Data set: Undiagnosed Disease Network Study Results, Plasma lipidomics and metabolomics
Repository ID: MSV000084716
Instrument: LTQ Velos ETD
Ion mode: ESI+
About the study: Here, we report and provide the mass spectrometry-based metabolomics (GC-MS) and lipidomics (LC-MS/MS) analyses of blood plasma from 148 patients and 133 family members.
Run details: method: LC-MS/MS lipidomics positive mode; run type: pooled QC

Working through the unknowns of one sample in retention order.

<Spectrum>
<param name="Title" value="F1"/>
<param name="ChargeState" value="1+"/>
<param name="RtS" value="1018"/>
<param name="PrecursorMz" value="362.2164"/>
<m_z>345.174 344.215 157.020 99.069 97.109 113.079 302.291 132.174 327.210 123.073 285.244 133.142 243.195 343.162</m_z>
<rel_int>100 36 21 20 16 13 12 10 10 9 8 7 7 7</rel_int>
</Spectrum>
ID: The ion is C17H32NO7+. A better scan would help confirm this. Some main peaks are unassigned, so the spectrum may be mixed.

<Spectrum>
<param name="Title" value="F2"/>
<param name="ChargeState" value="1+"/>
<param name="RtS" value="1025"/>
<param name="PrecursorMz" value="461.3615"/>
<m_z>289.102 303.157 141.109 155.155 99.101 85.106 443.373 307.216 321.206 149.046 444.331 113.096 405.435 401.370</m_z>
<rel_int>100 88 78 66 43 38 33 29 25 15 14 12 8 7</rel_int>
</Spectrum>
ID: The ion is C29H49O4+. A better scan would help confirm this. Some main peaks are unassigned, so the spectrum may be mixed.

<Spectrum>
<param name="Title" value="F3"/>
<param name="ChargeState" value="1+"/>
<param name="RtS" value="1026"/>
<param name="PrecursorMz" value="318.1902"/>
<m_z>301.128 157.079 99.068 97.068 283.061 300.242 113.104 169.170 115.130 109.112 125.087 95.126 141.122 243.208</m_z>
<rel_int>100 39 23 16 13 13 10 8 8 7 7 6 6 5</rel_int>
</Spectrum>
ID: The ion is C15H28NO6+. A better scan would help confirm this. Some main peaks are unassigned, so the spectrum may be mixed.

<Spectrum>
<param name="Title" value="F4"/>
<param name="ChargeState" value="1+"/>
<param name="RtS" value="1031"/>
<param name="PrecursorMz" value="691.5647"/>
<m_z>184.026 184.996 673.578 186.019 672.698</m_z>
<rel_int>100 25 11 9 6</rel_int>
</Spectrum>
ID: Reads as inorganic or metal-containing ion. A better scan would help confirm this. Confidence 0.70.

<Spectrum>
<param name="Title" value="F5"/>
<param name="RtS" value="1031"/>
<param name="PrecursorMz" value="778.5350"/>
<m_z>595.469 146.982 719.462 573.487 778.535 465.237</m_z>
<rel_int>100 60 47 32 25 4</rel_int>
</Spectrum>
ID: Ion formula probably C42H78NNaO8P+. Likely class: Glycerophospholipids. Confidence 0.51.
Assigned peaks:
- 778.535 = C42H78NNaO8P+ (precursor)
- 719.462 = C39H69NaO8P+ loss of C3H9N
- 146.982 = C2H5NaO4P+

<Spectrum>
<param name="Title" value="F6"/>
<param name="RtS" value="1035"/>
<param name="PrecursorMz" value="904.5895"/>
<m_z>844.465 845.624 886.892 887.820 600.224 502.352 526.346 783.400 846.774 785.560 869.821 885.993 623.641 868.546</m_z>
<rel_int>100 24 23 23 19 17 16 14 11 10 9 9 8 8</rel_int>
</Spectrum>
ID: Ion formula probably C47H87NO13P+. Some main peaks are unassigned, so the spectrum may be mixed.

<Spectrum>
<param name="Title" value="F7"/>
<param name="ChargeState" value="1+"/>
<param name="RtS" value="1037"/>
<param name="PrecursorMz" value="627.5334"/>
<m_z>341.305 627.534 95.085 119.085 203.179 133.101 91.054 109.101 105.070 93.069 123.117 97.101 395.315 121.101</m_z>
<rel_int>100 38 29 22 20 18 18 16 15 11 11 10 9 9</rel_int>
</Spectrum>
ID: Ion formula probably C41H71O4+.
Assigned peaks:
- 627.534 = C41H71O4+ (precursor)
- 395.315 = C24H43O4+
- 341.305 = C21H41O3+
- 203.179 = C15H23+
- 133.101 = C10H13+
- 123.117 = C9H15+
- 121.101 = C9H13+
- 119.085 = C9H11+
- 109.101 = C8H13+
- 105.070 = C8H9+
- 97.101 = C7H13+
- 95.085 = C7H11+
- 93.069 = C7H9+
- 91.054 = C7H7+

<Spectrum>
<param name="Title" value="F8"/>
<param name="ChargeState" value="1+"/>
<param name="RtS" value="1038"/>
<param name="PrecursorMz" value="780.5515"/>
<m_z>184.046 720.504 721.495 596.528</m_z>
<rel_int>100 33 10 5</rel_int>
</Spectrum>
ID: Ion formula probably C44H79NO8P+.

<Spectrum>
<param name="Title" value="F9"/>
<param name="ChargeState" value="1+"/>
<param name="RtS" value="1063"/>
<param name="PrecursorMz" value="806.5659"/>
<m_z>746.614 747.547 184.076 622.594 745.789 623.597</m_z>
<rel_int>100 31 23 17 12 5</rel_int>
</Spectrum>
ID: Ion formula probably C46H81NO8P+. A better scan would help confirm this. Some main peaks are unassigned, so the spectrum may be mixed.

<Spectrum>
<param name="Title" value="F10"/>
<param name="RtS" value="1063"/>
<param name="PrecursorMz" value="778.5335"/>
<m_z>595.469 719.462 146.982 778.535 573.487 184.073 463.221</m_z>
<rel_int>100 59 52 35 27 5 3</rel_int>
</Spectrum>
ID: Ion formula probably C42H78NNaO8P+. Likely class: Glycerophospholipids. Confidence 0.51.
Assigned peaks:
- 778.535 = C42H78NNaO8P+ (precursor)
- 719.462 = C39H69NaO8P+ loss of C3H9N
- 146.982 = C2H5NaO4P+

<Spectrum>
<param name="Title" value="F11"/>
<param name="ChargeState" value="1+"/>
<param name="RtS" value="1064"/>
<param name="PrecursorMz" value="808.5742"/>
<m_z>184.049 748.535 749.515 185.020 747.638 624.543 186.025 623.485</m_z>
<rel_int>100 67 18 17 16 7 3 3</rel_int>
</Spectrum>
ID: Ion formula probably C46H81NO8P+. The selected precursor is its M+2 isotope peak.

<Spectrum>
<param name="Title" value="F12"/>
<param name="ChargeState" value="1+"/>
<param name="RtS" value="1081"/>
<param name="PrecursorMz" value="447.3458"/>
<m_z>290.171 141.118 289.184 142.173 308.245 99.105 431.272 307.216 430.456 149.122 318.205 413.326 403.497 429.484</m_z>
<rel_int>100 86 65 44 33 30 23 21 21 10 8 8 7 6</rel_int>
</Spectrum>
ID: Ion formula probably C28H47O4+. Some main peaks are unassigned, so the spectrum may be mixed.

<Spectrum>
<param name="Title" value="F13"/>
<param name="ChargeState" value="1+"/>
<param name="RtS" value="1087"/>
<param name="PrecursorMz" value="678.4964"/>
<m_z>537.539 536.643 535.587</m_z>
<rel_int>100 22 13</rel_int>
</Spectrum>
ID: Reads as inorganic or metal-containing ion. A better scan would help confirm this. Confidence 0.78.

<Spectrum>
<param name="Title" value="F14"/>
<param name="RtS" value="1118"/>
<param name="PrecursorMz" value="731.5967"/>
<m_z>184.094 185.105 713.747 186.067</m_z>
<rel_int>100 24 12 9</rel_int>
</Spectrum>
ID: Ion formula probably C41H82N2O6P+. The selected precursor is its M+2 isotope peak.

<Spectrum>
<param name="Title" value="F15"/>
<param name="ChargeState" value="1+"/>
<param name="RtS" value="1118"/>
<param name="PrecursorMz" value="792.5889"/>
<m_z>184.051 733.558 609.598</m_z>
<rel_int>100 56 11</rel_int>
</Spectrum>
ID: Ion formula probably C46H83NO7P+. Likely class: Glycerophospholipids. Confidence 0.85.
Assigned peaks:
- 609.598 = C43H77O+ loss of C3H6NO6P

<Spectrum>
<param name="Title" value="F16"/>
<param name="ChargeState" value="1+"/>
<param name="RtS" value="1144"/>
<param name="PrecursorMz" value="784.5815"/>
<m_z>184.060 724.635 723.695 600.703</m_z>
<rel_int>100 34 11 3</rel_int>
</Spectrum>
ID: Tentatively the lipid PC 36:3 (C44H82NO8P, [M+H]+). Another ion of the same compound would help confirm this. Confidence 0.61.
Assigned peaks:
- 184.060 = C8H10NO4+

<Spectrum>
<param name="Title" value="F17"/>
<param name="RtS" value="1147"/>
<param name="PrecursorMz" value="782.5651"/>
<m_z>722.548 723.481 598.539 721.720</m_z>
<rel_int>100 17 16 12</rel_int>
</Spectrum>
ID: Tentatively the lipid PC O-34:2;O (C42H82NO8P, [M+Na]+). Confidence 0.61.
Assigned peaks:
- 598.539 = C36H72NO5+ loss of C6H10NaO3P

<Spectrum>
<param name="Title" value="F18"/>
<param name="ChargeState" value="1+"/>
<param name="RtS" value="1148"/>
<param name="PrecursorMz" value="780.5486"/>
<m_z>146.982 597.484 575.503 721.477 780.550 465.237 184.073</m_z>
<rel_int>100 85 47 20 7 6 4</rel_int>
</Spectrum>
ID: Likely formula C42H80NO8P ([M+Na]+, ion C42H80NNaO8P+). Likely class: Glycerophospholipids. Confidence 0.83.
Assigned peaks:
- 780.550 = C42H80NNaO8P+ (precursor)
- 721.477 = C39H71NaO8P+ loss of C3H9N
- 465.237 = C23H39NaO6P+
- 146.982 = C2H5NaO4P+

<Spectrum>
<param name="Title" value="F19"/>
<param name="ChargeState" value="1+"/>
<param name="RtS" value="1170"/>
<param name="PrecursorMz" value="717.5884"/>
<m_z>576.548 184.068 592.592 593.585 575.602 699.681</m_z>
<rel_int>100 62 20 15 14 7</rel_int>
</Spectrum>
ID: Likely formula C40H81N2O6P ([M+H]+, ion C40H82N2O6P+). Likely class: Sphingolipids. Confidence 0.81.
Assigned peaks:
- 593.585 = C39H77O3+ loss of CH5N2O3P
- 576.548 = C34H75NO3P+ loss of C6H7NO3

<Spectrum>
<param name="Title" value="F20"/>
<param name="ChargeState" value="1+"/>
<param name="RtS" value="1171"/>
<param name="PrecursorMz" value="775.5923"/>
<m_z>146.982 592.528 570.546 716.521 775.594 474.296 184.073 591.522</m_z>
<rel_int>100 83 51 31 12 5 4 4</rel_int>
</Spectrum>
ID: Ion formula probably C42H84N2O8P+. Likely class: Glycerophospholipids. A better scan would help confirm this. Confidence 0.78.
Assigned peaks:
- 775.594 = C42H84N2O8P+ (precursor)
- 716.521 = C39H75NO8P+ loss of C3H9N
- 592.528 = C37H70NO4+ loss of C5H14NO4P
- 570.546 = C35H72NO4+
- 474.296 = C24H45NO6P+
- 184.073 = C5H15NO4P+

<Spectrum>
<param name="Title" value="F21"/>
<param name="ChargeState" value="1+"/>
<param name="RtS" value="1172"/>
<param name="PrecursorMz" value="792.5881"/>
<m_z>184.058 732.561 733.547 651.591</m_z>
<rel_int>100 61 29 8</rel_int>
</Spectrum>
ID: Ion formula probably C46H83NO7P+.

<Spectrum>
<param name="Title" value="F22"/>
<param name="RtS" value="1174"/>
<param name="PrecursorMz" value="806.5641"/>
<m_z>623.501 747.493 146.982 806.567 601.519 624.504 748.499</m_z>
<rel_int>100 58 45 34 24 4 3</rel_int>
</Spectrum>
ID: Ion formula probably C44H82NNaO8P+. Likely class: Glycerophospholipids. Confidence 0.74.
Assigned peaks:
- 806.567 = C44H82NNaO8P+ (precursor)
- 747.493 = C41H73NaO8P+ loss of C3H9N
- 601.519 = C39H69O4+
- 146.982 = C2H5NaO4P+

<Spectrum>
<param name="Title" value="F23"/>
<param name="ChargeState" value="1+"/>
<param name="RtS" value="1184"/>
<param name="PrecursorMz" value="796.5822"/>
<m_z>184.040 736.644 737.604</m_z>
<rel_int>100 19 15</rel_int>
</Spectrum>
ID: Probably PE 40:4, C45H82NO8P, as [M+H]+. A better scan would help confirm this. Confidence 0.82.
Assigned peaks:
- 184.040 = C11H6NO2+

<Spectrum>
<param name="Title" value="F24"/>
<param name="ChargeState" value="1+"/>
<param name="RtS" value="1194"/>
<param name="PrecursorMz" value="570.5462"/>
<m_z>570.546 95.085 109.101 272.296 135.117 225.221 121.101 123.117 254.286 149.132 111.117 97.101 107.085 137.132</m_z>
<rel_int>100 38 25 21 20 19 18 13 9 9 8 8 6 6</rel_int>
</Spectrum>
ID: Low-mass fragments fit 149.132 C11H17+, 137.132 C10H17+, 135.117 C10H15+, 123.117 C9H15+, 121.101 C9H13+, 111.117 C8H15+, 109.101 C8H13+, 107.085 C8H11+, 97.101 C7H13+, 95.085 C7H11+. No formula scored well. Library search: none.

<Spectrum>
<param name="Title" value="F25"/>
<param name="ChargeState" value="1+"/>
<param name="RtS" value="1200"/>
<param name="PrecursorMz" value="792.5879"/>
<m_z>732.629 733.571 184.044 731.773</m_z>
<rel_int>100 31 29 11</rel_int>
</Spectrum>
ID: Ion formula probably C46H83NO7P+. A better scan would help confirm this. Some main peaks are unassigned, so the spectrum may be mixed.

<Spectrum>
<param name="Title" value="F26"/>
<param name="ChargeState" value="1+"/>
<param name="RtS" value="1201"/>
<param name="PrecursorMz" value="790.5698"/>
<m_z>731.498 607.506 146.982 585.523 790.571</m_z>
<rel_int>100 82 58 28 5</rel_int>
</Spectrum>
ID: Likely formula C44H82NO7P ([M+Na]+, ion C44H82NNaO7P+). Likely class: Glycerophospholipids. Confidence 0.75.
Assigned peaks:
- 790.571 = C44H82NNaO7P+ (precursor)
- 731.498 = C41H73NaO7P+ loss of C3H9N
- 146.982 = C2H5NaO4P+

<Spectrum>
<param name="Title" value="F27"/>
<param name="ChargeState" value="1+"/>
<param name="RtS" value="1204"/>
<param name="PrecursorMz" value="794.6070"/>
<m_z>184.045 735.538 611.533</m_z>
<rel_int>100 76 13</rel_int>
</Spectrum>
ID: Ion formula probably C46H85NO7P+. A better scan would help confirm this.

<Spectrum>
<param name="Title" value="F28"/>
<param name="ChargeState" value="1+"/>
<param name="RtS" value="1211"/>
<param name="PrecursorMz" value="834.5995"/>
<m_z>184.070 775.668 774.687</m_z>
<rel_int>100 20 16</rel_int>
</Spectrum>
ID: The ion is C48H85NO8P+.

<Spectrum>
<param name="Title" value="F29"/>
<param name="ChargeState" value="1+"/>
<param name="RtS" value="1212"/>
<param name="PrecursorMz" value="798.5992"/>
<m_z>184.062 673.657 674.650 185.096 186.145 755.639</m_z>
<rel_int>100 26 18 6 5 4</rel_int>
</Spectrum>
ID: Ion formula probably C45H85NO8P+. A better scan would help confirm this.
